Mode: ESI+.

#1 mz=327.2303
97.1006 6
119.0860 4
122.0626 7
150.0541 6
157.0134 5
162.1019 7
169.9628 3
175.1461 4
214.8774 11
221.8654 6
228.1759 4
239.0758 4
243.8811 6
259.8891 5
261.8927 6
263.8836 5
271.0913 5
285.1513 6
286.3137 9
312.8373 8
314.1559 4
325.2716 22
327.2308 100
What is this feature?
Ion formula C20H32NaO2+; adduct and structure open. This ion alone may not settle the call. It comes off at 9.4 min.

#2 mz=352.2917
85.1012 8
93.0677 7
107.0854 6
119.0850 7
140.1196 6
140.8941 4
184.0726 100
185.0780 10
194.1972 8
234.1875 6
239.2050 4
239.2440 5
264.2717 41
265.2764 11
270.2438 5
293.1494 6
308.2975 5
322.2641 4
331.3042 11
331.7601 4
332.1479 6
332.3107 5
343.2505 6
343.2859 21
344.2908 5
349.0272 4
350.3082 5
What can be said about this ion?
Low-mass fragments fit 119.0850 C9H11+, 107.0854 C8H11+, 85.1012 C6H13+. It comes off at 9.7 min.

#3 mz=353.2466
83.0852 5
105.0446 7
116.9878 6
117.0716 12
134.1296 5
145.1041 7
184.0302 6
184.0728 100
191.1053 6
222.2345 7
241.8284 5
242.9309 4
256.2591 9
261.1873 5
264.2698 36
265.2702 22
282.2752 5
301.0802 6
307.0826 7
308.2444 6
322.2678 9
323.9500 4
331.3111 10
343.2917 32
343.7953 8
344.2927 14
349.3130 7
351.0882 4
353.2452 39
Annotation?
Low-mass fragments fit 105.0446 C6H5N2+, 83.0852 C6H11+. It comes off at 9.7 min.

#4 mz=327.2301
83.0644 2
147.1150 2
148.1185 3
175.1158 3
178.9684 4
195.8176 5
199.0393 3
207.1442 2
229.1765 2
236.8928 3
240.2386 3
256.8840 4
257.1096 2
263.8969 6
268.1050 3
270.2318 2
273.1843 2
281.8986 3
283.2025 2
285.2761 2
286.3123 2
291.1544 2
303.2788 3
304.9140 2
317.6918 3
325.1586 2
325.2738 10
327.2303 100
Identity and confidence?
Ion formula C20H32NaO2+; adduct and structure open. This ion alone may not settle the call. It comes off at 9.4 min.

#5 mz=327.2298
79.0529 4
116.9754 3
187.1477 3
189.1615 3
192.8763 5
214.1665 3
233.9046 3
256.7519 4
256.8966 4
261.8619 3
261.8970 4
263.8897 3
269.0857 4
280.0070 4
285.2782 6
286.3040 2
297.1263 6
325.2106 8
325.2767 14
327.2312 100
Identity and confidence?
Ion formula C20H32NaO2+; adduct and structure open. This ion alone may not settle the call. It comes off at 9.5 min.

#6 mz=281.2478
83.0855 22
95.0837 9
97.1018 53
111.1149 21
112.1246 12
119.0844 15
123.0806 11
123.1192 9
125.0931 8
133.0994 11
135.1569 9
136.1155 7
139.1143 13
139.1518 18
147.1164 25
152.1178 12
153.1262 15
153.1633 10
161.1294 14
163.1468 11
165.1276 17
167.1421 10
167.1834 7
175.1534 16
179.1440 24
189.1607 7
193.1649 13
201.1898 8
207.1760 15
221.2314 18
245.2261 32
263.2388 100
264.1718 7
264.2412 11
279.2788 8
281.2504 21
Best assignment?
Ion formula C18H33O2+; adduct and structure open. It comes off at 9.5 min.

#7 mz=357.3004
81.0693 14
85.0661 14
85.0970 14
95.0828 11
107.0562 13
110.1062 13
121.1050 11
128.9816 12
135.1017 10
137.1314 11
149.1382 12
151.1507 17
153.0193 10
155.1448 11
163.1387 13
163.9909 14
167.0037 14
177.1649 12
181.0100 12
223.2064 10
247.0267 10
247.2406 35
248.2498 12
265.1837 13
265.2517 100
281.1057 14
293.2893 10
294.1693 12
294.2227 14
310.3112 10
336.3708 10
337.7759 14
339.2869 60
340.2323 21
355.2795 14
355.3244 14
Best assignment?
C21H41O4+; most likely C21H40O4 as [M+H]+. No structure assigned. It comes off at 9.4 min.

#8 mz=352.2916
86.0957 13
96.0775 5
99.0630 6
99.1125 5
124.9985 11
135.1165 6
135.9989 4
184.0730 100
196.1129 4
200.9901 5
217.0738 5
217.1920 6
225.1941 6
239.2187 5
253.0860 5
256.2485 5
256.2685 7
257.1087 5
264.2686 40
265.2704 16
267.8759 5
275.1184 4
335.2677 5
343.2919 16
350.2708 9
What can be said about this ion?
Low-mass fragments fit 135.1165 C10H15+, 86.0957 C5H12N+. It comes off at 9.6 min.

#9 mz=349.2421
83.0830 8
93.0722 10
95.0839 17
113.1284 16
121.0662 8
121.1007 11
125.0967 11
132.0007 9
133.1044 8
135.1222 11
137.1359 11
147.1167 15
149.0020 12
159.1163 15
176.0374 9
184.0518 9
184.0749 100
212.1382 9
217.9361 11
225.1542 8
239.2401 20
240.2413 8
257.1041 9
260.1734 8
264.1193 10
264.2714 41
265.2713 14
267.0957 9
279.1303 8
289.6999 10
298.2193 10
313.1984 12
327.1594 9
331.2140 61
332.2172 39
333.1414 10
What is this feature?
Low-mass fragments fit 147.1167 C11H15+, 125.0967 C8H13O+, 121.1007 C9H13+. It comes off at 9.3 min.

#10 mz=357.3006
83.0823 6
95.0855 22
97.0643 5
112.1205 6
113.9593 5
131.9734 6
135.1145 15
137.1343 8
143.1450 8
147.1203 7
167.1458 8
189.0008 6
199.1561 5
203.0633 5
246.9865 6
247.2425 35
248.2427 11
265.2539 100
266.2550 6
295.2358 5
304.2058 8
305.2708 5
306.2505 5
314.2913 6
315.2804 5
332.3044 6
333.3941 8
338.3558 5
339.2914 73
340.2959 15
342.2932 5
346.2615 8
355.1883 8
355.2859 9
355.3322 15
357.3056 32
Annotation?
Ion formula C21H41O4+; adduct and structure open. It comes off at 9.4 min.

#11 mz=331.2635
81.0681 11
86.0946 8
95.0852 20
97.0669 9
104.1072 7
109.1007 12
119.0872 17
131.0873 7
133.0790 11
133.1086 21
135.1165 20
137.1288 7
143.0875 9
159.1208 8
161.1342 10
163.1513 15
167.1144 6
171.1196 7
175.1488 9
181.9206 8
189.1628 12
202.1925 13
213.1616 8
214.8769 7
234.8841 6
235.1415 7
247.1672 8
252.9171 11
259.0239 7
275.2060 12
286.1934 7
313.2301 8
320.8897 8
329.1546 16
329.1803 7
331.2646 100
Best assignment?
Low-mass fragments fit 135.1165 C10H15+, 109.1007 C8H13+, 104.1072 C5H14NO+, 95.0852 C7H11+. It comes off at 9.6 min.

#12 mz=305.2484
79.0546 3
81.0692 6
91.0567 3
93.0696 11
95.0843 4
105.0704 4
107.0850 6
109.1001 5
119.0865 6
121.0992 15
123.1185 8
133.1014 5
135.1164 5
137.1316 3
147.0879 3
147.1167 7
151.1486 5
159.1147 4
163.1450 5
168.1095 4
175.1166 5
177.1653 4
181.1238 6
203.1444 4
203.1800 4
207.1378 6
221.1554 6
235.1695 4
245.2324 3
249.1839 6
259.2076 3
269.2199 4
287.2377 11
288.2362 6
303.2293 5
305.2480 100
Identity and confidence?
Ion formula C20H33O2+; adduct and structure open. It comes off at 9.4 min.

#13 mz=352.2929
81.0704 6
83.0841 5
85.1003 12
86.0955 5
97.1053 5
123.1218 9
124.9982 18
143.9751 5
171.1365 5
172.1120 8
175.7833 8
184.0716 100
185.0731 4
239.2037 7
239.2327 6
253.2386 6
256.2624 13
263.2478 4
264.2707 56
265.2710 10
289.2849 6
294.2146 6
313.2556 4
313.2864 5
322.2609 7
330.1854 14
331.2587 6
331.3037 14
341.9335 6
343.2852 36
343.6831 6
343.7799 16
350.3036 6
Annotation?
Low-mass fragments fit 81.0704 C6H9+. It comes off at 9.6 min.

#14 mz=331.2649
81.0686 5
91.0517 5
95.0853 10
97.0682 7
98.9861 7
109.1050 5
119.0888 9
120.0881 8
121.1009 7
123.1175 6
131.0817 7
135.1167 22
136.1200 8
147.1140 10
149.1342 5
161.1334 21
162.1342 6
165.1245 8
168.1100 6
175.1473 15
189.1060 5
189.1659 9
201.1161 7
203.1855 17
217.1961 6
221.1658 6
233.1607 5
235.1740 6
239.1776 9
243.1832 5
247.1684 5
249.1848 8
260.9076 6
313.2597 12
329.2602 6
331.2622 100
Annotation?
Ion formula C22H35O2+; adduct and structure open. This scan alone may not settle the call. It comes off at 9.6 min.

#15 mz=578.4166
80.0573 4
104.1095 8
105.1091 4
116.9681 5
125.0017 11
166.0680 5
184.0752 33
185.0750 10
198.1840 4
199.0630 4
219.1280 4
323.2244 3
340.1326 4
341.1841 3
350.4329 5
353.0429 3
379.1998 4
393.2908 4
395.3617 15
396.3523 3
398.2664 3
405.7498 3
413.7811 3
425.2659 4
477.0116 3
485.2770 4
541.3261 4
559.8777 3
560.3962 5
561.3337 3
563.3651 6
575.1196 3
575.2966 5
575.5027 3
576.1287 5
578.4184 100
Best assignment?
Best ion formula, uncertain: C30H61NO7P+. This scan alone may not settle the call. It comes off at 9.4 min.

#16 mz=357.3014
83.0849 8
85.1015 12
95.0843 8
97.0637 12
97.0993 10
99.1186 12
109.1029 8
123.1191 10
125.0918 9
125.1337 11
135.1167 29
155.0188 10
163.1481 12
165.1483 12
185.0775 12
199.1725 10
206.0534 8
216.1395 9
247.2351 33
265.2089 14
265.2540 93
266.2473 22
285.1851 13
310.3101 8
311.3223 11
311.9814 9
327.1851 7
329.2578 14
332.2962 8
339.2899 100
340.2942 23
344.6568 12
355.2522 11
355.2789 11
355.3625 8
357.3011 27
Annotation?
Ion formula C21H41O4+; adduct and structure open. It comes off at 9.4 min.

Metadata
Sample origin: Mus musculus
Acquired on: Bruker impact HD (Q-TOF)
Time: embryonic day 17.5
Material: fetal intestine
Title: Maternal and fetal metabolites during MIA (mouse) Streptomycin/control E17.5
